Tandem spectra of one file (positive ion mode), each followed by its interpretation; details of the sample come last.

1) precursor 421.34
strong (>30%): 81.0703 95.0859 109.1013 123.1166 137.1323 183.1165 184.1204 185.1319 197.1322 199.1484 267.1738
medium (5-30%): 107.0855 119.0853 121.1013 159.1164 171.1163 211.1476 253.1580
Low-mass fragments fit 171.1163 C13H15+, 159.1164 C12H15+, 137.1323 C10H17+, 123.1166 C9H15+, 119.0853 C9H11+, 109.1013 C8H13+, 107.0855 C8H11+, 95.0859 C7H11+, 81.0703 C6H9+. Formula: undetermined. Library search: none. RT 9.6 min.

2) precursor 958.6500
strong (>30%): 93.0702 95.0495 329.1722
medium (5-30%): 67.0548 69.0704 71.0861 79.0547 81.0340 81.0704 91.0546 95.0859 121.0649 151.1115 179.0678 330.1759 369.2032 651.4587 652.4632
Low-mass fragments fit 95.0859 C7H11+, 95.0495 C6H7O+, 93.0702 C7H9+, 91.0546 C7H7+, 81.0704 C6H9+, 81.0340 C5H5O+, 79.0547 C6H7+, 71.0861 C5H11+, 69.0704 C5H9+, 67.0548 C5H7+. Commonly read as 91.0546 (benzyl or tropylium), though other structures fit. Formula: undetermined. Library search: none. RT 9.8 min.

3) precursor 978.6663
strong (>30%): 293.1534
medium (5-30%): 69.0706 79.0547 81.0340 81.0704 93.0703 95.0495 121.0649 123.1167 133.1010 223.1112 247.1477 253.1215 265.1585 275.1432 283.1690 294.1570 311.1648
Low-mass fragments fit 123.1167 C9H15+, 95.0495 C6H7O+, 93.0703 C7H9+, 81.0704 C6H9+, 81.0340 C5H5O+, 79.0547 C6H7+, 69.0706 C5H9+. Formula: undetermined. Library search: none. RT 9.8 min.

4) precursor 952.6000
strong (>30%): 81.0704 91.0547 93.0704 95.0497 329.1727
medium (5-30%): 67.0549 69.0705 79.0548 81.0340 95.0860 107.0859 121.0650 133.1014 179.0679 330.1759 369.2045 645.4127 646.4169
Low-mass fragments fit 121.0650 C8H9O+, 107.0859 C8H11+, 95.0860 C7H11+, 95.0497 C6H7O+, 93.0704 C7H9+, 91.0547 C7H7+, 81.0704 C6H9+, 81.0340 C5H5O+, 79.0548 C6H7+, 69.0705 C5H9+, 67.0549 C5H7+. Commonly read as 91.0547 (benzyl or tropylium), though other structures fit. Formula: undetermined. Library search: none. RT 10.0 min.

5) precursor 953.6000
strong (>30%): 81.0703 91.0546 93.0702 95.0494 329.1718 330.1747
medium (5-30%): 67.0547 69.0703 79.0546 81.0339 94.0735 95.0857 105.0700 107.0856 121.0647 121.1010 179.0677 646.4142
Low-mass fragments fit 107.0856 C8H11+, 105.0700 C8H9+, 95.0857 C7H11+, 95.0494 C6H7O+, 93.0702 C7H9+, 91.0546 C7H7+, 81.0703 C6H9+, 81.0339 C5H5O+, 79.0546 C6H7+, 69.0703 C5H9+, 67.0547 C5H7+. Commonly read as 91.0546 (benzyl or tropylium), though other structures fit. Formula: undetermined. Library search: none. RT 10.0 min.

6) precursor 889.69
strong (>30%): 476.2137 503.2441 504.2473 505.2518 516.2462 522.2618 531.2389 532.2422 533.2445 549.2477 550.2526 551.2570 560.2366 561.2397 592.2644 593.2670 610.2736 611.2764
Formula: undetermined. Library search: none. RT 10.1 min.

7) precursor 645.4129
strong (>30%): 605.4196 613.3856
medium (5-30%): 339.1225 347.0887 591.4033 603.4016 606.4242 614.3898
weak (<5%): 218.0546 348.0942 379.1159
Formula: undetermined. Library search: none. RT 10.4 min.

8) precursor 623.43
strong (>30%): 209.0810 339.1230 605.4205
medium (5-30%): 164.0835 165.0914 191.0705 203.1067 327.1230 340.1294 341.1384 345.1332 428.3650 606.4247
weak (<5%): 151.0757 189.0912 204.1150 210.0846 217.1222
Formula: undetermined. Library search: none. RT 10.4 min.

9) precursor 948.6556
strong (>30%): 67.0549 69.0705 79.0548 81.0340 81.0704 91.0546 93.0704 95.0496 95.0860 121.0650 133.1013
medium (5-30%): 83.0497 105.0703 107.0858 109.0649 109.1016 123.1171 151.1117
Low-mass fragments fit 123.1171 C9H15+, 109.1016 C8H13+, 107.0858 C8H11+, 105.0703 C8H9+, 95.0860 C7H11+, 95.0496 C6H7O+, 93.0704 C7H9+, 91.0546 C7H7+, 83.0497 C5H7O+, 81.0704 C6H9+, 81.0340 C5H5O+, 79.0548 C6H7+, 69.0705 C5H9+, 67.0549 C5H7+. Commonly read as 91.0546 (benzyl or tropylium), though other structures fit. Formula: undetermined. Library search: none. RT 10.6 min.

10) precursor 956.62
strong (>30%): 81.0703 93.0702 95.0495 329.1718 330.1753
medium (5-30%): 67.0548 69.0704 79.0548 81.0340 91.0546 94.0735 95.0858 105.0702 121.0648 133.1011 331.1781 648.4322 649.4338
Low-mass fragments fit 105.0702 C8H9+, 95.0858 C7H11+, 95.0495 C6H7O+, 93.0702 C7H9+, 91.0546 C7H7+, 81.0703 C6H9+, 81.0340 C5H5O+, 79.0548 C6H7+, 69.0704 C5H9+, 67.0548 C5H7+. Commonly read as 91.0546 (benzyl or tropylium), though other structures fit. Formula: undetermined. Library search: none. RT 10.6 min.

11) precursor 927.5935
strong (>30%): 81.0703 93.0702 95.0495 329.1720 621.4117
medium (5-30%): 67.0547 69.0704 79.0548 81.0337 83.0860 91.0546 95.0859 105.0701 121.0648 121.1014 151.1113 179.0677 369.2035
Low-mass fragments fit 105.0701 C8H9+, 95.0859 C7H11+, 95.0495 C6H7O+, 93.0702 C7H9+, 91.0546 C7H7+, 83.0860 C6H11+, 81.0703 C6H9+, 81.0337 C5H5O+, 79.0548 C6H7+, 69.0704 C5H9+, 67.0547 C5H7+. Commonly read as 91.0546 (benzyl or tropylium), though other structures fit. Formula: undetermined. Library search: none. RT 10.6 min.

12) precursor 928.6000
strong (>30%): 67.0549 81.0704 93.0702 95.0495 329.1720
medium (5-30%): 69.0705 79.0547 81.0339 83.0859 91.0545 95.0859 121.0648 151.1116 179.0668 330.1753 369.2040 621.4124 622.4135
Low-mass fragments fit 95.0859 C7H11+, 95.0495 C6H7O+, 93.0702 C7H9+, 91.0545 C7H7+, 83.0859 C6H11+, 81.0704 C6H9+, 81.0339 C5H5O+, 79.0547 C6H7+, 69.0705 C5H9+, 67.0549 C5H7+. Commonly read as 91.0545 (benzyl or tropylium), though other structures fit. Formula: undetermined. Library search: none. RT 10.6 min.

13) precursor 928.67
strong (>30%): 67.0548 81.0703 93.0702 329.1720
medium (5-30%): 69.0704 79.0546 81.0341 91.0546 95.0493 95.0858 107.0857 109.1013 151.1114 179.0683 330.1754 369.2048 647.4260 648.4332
Likely formula C57H92O8 ([M+Na]+, ion C57H92NaO8+). What was isolated is the M+1 isotope of that ion. RT 10.7 min.

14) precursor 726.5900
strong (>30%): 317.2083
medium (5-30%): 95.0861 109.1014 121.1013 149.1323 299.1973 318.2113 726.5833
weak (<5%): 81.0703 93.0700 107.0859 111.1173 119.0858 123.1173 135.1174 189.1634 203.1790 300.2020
Low-mass fragments fit 149.1323 C11H17+, 109.1014 C8H13+, 95.0861 C7H11+. Formula: undetermined. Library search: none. RT 11.0 min.

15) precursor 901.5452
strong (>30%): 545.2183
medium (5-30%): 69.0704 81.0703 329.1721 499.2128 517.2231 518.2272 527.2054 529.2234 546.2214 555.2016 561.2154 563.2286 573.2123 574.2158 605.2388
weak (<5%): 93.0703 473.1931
Low-mass fragments fit 81.0703 C6H9+, 69.0704 C5H9+. Formula: undetermined. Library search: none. RT 11.0 min.

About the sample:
Species: Euphorbiaceae
Mass spectrometer: Q-Exactive Plus
Preparation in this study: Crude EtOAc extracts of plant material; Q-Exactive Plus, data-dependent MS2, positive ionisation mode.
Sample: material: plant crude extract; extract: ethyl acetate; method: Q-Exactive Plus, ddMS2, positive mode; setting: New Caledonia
Dataset: New Caledonian Euphorbiaceae part1
MassIVE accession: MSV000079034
